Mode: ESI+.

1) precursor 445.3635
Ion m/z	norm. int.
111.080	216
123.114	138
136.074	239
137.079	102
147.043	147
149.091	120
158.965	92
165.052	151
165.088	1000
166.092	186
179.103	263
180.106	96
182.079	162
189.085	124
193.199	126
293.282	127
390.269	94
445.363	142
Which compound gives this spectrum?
Fragments with one fitting formula: 149.091 C5H13N2O3+. tR 685 s.

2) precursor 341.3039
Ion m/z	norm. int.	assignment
93.072	410
95.085	700	C7H11+
105.070	706	C8H9+
107.086	520	C8H11+
109.100	712	C8H13+
111.116	332	C8H15+
119.086	516	C9H11+
121.101	1000	C9H13+
133.101	820	C10H13+
135.115	858
137.133	430	C10H17+
147.118	464	C11H15+
149.133	518	C11H17+
161.131	796
163.144	300
175.147	518
205.195	302
323.297	324	C21H39O2+ (H2O lost)
Which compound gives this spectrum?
Ion C21H41O3+, likely [M+H]+ of C21H40O3; structure open. tR 638 s.

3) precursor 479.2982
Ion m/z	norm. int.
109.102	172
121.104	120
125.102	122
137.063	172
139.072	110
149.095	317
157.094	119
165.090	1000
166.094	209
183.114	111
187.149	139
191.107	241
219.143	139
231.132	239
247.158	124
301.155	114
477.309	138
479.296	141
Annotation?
Fragments with one fitting formula: 109.102 C8H13+. tR 586 s.

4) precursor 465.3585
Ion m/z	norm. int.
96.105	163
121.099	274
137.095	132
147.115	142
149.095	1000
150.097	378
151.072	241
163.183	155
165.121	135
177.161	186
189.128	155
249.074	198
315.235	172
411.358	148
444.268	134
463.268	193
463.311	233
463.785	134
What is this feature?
Tentative composition C28H49O5+. The call may need more than this one scan. Much of the strong signal is not assigned to this ion. tR 596 s.

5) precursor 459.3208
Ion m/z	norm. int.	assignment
95.088	216
119.090	169
123.120	169
131.087	191	C10H11+
139.050	793	C6H7N2O2+
145.098	150	C6H13N2O2+
147.076	191	C5H11N2O3+
147.113	362	C6H15N2O2+
149.093	348	C5H13N2O3+
159.117	217	C12H15+
165.092	164	C10H13O2+
177.160	217	C8H21N2O2+
197.133	179	C15H17+
231.142	172
231.166	164
245.151	226	C11H21N2O4+
303.120	159
459.325	1000	precursor
What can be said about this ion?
Tentative composition C27H43N2O4+. A better scan would help confirm this. tR 569 s.
Chance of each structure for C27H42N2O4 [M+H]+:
COCC12CCC(C)(O)CC1CCC1C3CCC(C(=O)Cn4cc(OC)cn4)C3(C)CCC12: 0.11
COCC1(O)CCC2(C)C(CCC3C2CCC2(C)C(C(=O)Cn4cc(OC)cn4)CCC32)C1: 0.07
none of these: 0.82

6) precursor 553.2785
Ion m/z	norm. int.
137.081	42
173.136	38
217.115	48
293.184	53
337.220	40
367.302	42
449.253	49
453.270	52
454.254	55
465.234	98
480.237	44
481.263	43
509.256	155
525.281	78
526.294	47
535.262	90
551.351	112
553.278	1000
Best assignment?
Mass differences fit CO to 525.281. tR 617 s.

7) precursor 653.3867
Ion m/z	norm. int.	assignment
203.023	54
301.133	63
319.224	309	C18H32NaO3+
320.224	53
351.165	75
351.255	64	C21H35O4+
353.190	71
353.267	66
354.168	70
355.167	50
355.187	53
357.194	55	C18H29O7+
357.240	229	C21H34NaO3+
358.239	52
359.256	80
361.280	63
595.380	89	C31H56NaO9+ (C2H2O2 lost)
653.387	1000	precursor
Which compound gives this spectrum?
Tentative composition C33H58NaO11+. This ion alone may not settle the call. tR 610 s.

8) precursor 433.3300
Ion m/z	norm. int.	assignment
91.049	89
121.104	99
145.100	141
147.115	141
161.133	151	C12H17+
162.133	92
209.078	89
253.197	388
254.200	147
255.211	329	C19H27+
256.213	100
271.204	1000	C19H27O+
272.208	220
273.220	409	C19H29O+
274.222	157
289.214	198
415.319	151	C27H43O3+ (H2O lost)
433.335	179	precursor
What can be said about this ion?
The ion is C27H45O4+. A better scan would help confirm this. tR 595 s.
Chance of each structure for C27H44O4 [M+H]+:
Gitogenin, CC1CCC2(OC1)OC1CC3C4CCC5CC(O)C(O)CC5(C)C4CCC3(C)C1C2C: 0.10
Rockogenin, CC1CCC2(OC1)OC1CC3C4CCC5CC(O)CCC5(C)C4CC(O)C3(C)C1C2C: 0.04
Chlorogenin, CC1CCC2(OC1)OC1CC3C4CC(O)C5CC(O)CCC5(C)C4CCC3(C)C1C2C: 0.03
CC1CCC2(OC1)OC1CC3C4CC(O)C5CCC(O)CC5(C)C4CCC3(C)C1C2C: 0.03
none of these: 0.80

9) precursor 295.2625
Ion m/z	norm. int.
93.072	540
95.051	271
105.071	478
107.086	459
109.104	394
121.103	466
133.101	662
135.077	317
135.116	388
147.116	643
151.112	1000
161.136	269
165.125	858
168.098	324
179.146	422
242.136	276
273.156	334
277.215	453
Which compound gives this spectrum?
Fragments with one fitting formula: 121.103 C9H13+, 107.086 C8H11+, 95.051 C6H7O+. tR 584 s.

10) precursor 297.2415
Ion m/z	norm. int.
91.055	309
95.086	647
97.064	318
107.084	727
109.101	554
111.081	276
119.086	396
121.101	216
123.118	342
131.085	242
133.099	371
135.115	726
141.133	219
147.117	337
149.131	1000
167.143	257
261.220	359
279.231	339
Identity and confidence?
The ion is C18H33O3+. tR 605 s.

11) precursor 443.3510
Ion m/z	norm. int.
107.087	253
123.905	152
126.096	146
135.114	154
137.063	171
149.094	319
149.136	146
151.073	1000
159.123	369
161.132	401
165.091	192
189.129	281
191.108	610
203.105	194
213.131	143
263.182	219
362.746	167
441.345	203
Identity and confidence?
Fragments with one fitting formula: 159.123 C6H15N4O+, 107.087 C8H11+. tR 587 s.

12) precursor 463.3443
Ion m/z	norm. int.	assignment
95.086	181	C7H11+
105.069	162	C8H9+
109.101	214	C8H13+
119.085	172	C9H11+
121.101	181	C9H13+
131.090	182
135.115	246
149.096	1000	C10H13O+
157.097	188
165.091	164	C10H13O2+
166.096	172
173.097	232	C12H13O+
175.109	281
180.102	240
185.096	165	C13H13O+
189.127	713	C13H17O+
189.159	161
205.157	164
What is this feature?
Tentative composition C28H47O5+. tR 567 s.

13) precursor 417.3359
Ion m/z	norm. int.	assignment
109.064	40	C7H9O+
137.059	1000	C8H9O2+
138.062	109
163.075	54	C10H11O2+
165.091	52	C10H13O2+
175.074	43
177.091	85	C11H13O2+
189.088	46
191.105	44
207.100	110	C12H15O3+
217.120	41
Annotation?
Tentative composition C27H45O3+. tR 626 s.

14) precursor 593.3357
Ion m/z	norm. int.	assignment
180.102	426	C10H14NO2+
181.105	56
299.139	71	C17H19N2O3+
301.156	1000	C17H21N2O3+
302.158	230
Best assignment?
The ion is C33H45N4O6+. A better scan would help confirm this. tR 576 s.

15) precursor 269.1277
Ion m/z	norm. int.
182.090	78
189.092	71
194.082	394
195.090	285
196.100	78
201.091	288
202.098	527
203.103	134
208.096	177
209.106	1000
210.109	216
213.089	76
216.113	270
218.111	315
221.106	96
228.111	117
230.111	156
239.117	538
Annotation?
Mass differences fit CH2O to 239.117, C2H4O2 to 209.106. tR 636 s.

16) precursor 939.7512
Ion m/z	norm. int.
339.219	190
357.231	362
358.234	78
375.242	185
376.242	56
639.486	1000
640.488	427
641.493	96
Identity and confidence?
The ion is C60H100NaO6+. This ion alone may not settle the call. Much of the strong signal is not assigned to this ion. tR 626 s.

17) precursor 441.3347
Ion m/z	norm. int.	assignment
113.101	50
135.119	42
137.098	111
140.069	80
142.050	45	C6H8NO3+
149.130	73
165.091	1000	C10H13O2+
166.092	109
174.994	50
185.014	86
189.159	73	C9H21N2O2+
203.180	50	C15H23+
227.179	45	C17H23+
235.138	62
239.148	46
337.155	42
339.177	72
339.222	63
What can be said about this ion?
Tentative composition C24H45N2O5+. tR 620 s.

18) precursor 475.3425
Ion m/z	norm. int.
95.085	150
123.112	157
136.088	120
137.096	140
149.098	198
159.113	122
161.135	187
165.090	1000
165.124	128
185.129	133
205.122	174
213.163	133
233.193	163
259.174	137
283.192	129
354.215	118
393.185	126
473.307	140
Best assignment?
Tentative composition C29H47O5+. A better scan would help confirm this. tR 563 s.

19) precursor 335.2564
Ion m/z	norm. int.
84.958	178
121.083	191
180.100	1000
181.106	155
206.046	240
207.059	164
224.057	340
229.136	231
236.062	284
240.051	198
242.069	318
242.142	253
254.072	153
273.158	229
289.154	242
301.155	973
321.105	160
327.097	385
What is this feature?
Tentative composition C19H36NaO3+. This ion alone may not settle the call. Much of the strong signal is not assigned to this ion. tR 583 s.

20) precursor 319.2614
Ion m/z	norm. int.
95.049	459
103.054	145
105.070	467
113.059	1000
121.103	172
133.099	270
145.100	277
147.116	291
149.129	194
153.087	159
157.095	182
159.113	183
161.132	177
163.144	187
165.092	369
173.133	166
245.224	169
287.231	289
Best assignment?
Candidate ion formulas, none certain: C16H35N2O4+ (85% of fragment height). tR 631 s.

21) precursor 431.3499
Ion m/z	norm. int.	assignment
151.075	1000	C9H11O2+
152.078	120
165.089	46
177.089	53
191.105	80
203.105	45
205.121	48
217.121	48	C14H17O2+
221.115	114
231.137	45	C15H19O2+
What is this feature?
Tentative composition C28H47O3+. A better scan would help confirm this. tR 654 s.

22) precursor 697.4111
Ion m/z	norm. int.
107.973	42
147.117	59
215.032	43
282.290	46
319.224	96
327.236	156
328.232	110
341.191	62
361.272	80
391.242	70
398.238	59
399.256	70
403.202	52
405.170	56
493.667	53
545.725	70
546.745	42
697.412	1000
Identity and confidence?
Tentative composition C35H62NaO12+. This ion alone may not settle the call. tR 610 s.

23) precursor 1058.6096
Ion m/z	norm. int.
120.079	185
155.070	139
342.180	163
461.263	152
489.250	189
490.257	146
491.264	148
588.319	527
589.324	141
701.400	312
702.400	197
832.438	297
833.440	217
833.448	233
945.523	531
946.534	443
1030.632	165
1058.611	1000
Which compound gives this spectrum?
Ion C56H84N9O9S+, likely [M+H]+ of C56H83N9O9S; structure open. tR 592 s.
Chance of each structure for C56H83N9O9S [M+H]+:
Cyclolinopeptide B, CCC(C)C1NC(=O)C(C(C)C)NC(=O)C(Cc2ccccc2)NC(=O)C(Cc2ccccc2)NC(=O)C2CCCN2C(=O)C2CCCN2C(=O)C(C(C)CC)NC(=O)C(CC(C)C)NC(=O)C(CCSC)NC1=O: 0.47
CCC(C)C1NC(=O)C(CCSC)NC(=O)C(C(C)CC)NC(=O)C(C(C)C)NC(=O)C(Cc2ccccc2)NC(=O)C(Cc2ccccc2)NC(=O)C2CCCN2C(=O)C2CCCN2C(=O)C(C(C)CC)NC1=O: 0.13
none of these: 0.40

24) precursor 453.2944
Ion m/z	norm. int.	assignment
101.067	48
106.053	47
128.031	114	C3H7NNaO3+
133.105	45
151.076	49	C9H11O2+
155.070	52	C8H11O3+
161.137	59
189.127	46
189.165	47	C14H21+
201.159	44	C10H21N2O2+
213.017	47
249.044	45
366.262	405
367.266	119
388.296	47
423.297	51
435.291	121
453.295	1000	precursor
Best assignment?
Tentatively N-3-hydroxy-13-methyl-hexadecanoyl glycyl-serine, CC(C)CCCCCCCCCCCC(O)CC(=O)NCC(=O)NC(CO)C(=O)O or a related isomer (C22H42N2O6, [M+Na]+). This ion alone may not settle the call. tR 557 s.

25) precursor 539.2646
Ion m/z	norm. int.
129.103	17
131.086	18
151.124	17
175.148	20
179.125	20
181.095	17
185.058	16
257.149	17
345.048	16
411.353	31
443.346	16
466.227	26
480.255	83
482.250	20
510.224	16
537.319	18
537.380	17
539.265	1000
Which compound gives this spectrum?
Fragments with one fitting formula: 151.124 C9H15N2+. tR 605 s.

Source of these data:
Listed for the study as a whole: Homo sapiens, Rattus norvegicus
Acquired on: maXis
Preparation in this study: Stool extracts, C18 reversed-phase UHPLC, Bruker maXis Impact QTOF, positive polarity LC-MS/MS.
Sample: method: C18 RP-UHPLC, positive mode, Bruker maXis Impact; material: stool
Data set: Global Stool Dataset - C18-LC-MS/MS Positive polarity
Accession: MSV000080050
